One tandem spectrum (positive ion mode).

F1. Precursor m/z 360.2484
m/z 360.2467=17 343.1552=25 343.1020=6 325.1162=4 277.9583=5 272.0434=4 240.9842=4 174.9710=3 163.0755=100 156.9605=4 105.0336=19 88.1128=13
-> Fragments with one fitting formula: 88.1128 C5H14N+. Formula candidates: C17H34N3O5+, score 0.11. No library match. Eluted at 948 s.

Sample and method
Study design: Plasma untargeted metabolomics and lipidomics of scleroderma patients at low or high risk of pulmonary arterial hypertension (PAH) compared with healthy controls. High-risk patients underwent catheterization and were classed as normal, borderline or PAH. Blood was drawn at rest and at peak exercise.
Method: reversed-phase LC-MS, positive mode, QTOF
Run type: pooled QC
Title: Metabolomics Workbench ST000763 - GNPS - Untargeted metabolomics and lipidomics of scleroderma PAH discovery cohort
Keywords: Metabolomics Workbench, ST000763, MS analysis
